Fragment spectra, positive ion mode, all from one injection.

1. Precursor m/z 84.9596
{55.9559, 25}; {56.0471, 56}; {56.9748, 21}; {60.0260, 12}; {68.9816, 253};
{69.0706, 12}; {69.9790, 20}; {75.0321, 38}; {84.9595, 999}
Likely inorganic or metal-containing ion. tR 63 s.

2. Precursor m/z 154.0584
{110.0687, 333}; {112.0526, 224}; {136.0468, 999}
Ion formula probably C4H9N3NaO2+. A better scan would help confirm this. tR 81 s.

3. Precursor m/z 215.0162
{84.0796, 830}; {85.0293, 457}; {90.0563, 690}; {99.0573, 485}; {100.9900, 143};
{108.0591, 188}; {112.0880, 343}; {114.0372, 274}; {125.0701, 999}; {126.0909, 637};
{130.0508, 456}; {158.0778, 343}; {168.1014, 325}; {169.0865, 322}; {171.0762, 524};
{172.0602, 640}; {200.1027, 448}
Formula: undetermined. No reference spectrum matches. tR 101 s.

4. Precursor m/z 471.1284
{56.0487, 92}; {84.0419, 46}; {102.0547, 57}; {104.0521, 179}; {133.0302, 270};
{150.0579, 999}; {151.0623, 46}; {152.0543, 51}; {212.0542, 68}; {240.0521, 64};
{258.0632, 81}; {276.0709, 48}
Fragments with one fitting formula: 102.0547 C4H8NO2+, 56.0487 C3H6N+. Formula: undetermined. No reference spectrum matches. tR 125 s.

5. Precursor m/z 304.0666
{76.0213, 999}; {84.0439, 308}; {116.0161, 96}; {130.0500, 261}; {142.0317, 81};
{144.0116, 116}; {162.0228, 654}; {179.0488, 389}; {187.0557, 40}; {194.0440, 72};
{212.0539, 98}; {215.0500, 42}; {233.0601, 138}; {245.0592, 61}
Ion formula C11H14NO9+; adduct and structure open. This ion alone may not settle the call. Some main peaks are unassigned, so the spectrum may be mixed. tR 127 s.

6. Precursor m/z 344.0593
{70.0648, 197} <C4H8N+>; {71.0692, 81}; {97.0269, 106}; {102.0545, 68} <C4H8NO2+>; {124.0345, 138};
{127.0917, 69}; {128.0927, 127}; {129.0900, 77} <C7H13O2+>; {129.1030, 77}; {130.0477, 112} <C3H9NNaO3+>;
{136.0607, 999} <C4H10NO4+>; {152.0302, 416}; {155.0817, 214}; {169.0052, 90}; {169.0295, 44};
{170.0418, 922} <C5H9NNaO4+>; {181.1050, 46}; {201.0872, 43}; {215.0155, 585} <C6H8NaO7+>; {216.0252, 60};
{224.1429, 94}; {284.0365, 95} <C9H11NNaO8+ (C2H4O2 lost)>; {298.0491, 65}; {344.0618, 432} <C11H15NNaO10+ (precursor)>
Ion formula probably C11H15NNaO10+. Likely class: Carboxylic acids and derivatives. tR 127 s.

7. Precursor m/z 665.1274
{170.0421, 131} <C5H9NNaO4+>; {344.0601, 999}; {345.0608, 118}
Ion formula probably C22H30N2NaO20+. Likely class: Carboxylic acids and derivatives. tR 128 s.

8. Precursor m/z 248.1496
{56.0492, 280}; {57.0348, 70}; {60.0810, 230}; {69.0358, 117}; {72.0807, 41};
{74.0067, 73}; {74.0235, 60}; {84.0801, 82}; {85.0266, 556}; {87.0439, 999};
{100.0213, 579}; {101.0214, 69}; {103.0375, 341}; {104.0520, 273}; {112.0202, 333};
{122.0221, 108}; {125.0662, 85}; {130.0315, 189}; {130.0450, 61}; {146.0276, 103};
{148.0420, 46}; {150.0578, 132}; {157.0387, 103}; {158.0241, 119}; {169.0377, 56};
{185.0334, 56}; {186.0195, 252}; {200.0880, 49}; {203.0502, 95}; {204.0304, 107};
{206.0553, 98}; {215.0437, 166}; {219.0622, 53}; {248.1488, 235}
A weak lead: CAR 4:0;O, C11H21NO5, [M+H]+. Some main peaks are unassigned, so the spectrum may be mixed. tR 131 s.

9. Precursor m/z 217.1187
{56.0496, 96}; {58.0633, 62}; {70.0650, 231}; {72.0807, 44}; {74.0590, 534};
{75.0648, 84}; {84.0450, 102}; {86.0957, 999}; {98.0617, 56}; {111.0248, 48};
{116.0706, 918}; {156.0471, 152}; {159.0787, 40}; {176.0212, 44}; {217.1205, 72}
Fragments with one fitting formula: 116.0706 C5H10NO2+, 86.0957 C5H12N+, 84.0450 C4H6NO+, 70.0650 C4H8N+, 56.0496 C3H6N+. Commonly read as 86.0957 (leucine or isoleucine immonium), 70.0650 (proline immonium), though other structures fit. Formula: undetermined. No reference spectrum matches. tR 141 s.

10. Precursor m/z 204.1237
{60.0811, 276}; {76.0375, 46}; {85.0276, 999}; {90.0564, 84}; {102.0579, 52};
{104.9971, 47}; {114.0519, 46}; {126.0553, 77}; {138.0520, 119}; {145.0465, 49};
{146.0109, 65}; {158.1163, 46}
Tentative formulas, best first: C9H18NO4+ (score 0.71, explains 37%). The first would be C9H17NO4 as [M+H]+. Under C9H18NO4+: peaks explained: 158.1163 C8H16NO2+, 126.0553 C6H8NO2+, 85.0276 C4H5O2+, 60.0811 C3H10N+. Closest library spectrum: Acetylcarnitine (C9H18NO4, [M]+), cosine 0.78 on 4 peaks; too weak to name it. tR 184 s.

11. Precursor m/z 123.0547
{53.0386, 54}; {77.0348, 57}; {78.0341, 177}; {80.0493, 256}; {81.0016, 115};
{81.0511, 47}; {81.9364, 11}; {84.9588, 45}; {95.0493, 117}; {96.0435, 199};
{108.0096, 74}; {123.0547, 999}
Neutral losses: HCN to 96.0435, HNCO to 80.0493. Fragments with one fitting formula: 95.0493 C6H7O+, 80.0493 C5H6N+, 78.0341 C5H4N+, 53.0386 C4H5+. Formula: undetermined. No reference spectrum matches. tR 190 s.

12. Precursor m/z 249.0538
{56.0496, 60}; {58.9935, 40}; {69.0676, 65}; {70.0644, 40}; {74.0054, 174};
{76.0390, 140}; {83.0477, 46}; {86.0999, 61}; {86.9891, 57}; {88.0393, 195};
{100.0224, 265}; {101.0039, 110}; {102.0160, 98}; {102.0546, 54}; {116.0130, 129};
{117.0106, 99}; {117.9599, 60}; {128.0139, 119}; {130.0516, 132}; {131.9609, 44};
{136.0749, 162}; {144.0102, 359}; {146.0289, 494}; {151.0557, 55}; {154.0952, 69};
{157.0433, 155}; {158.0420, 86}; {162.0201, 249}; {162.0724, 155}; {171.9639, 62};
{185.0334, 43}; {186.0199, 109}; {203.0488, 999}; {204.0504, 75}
Fragments with one fitting formula: 102.0546 C4H8NO2+, 88.0393 C3H6NO2+, 76.0390 C2H6NO2+, 56.0496 C3H6N+. Formula: undetermined. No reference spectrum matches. tR 227 s.

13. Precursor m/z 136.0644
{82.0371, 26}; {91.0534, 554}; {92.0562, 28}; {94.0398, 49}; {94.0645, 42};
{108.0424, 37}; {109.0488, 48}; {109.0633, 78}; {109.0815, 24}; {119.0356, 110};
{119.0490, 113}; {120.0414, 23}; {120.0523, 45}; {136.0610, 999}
Fragments with one fitting formula: 94.0645 C6H8N+. Formula: undetermined. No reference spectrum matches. tR 240 s.

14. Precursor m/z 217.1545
{55.0534, 108} <C4H7+>; {70.0663, 60}; {72.0806, 999} <C4H10N+>; {85.0289, 52} <C4H5O2+>; {116.0723, 49};
{120.0642, 51}; {128.0532, 48}; {174.0582, 160}
Ion C10H21N2O3+, likely [M+H]+ of C10H20N2O3; structure open. Likely class: Carboxylic acids and derivatives. A better scan would help confirm this. tR 292 s.
Possible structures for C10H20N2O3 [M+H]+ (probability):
- Valylvaline, CC(C)C(N)C(=O)NC(C(=O)O)C(C)C, p=0.16
- 2-(2-aminopentanoylamino)-3-methylbutanoic acid, CCCC(N)C(=O)NC(C(=O)O)C(C)C, p=0.03
- not listed, p=0.81

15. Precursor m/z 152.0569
{54.0319, 63}; {55.0522, 38}; {68.9319, 63}; {70.0648, 59}; {71.0516, 44};
{82.0402, 87} <C3H4N3+ (C2H2N2O lost)>; {84.0801, 69}; {99.0919, 25}; {109.0633, 46}; {110.0335, 255};
{110.0490, 77}; {112.0511, 42} <C4H6N3O+ (CN2 lost)>; {127.0855, 29}; {135.0302, 593} <C5H3N4O+ (NH3 lost)>; {136.0161, 116};
{136.0385, 255} <C5H4N4O+•>; {137.0436, 104}; {152.0569, 999} <C5H6N5O+ (precursor)>
Ion formula C5H6N5O+; adduct and structure open. A better scan would help confirm this. tR 297 s.

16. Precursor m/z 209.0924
{74.0234, 737} <C2H4NO2+>; {74.0593, 78} <C3H8NO+>; {80.0502, 208} <C5H6N+>; {86.0938, 114}; {91.0513, 87};
{94.0654, 999} <C6H8N+>; {95.0683, 121}; {106.0643, 145} <C7H8N+>; {107.9916, 205}; {118.0638, 649};
{120.0422, 354}; {122.0566, 208}; {132.0482, 71}; {136.0743, 595}; {146.0605, 623} <C9H8NO+ (CH5NO2 lost)>;
{147.0669, 142} <C9H9NO+•>; {150.0555, 360} <C8H8NO2+ (C2H5NO lost)>; {151.0599, 127}; {174.0562, 454}; {175.0590, 123};
{192.0630, 68}; {195.0707, 60}
[M+H]+ of C10H12N2O3: Kynurenine, Nc1ccccc1C(=O)CC(N)C(=O)O. Likely class: Organooxygen compounds. A better scan would help confirm this. tR 327 s.
Possible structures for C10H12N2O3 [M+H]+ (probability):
- Kynurenine, Nc1ccccc1C(=O)CC(N)C(=O)O, p=0.93
- not listed, p=0.07

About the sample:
Organism or sample type: Homo sapiens
Mass spectrometer: 6545 Q-TOF LC/MS
Material: lung cancer cell lysate
Strain: A549
Study: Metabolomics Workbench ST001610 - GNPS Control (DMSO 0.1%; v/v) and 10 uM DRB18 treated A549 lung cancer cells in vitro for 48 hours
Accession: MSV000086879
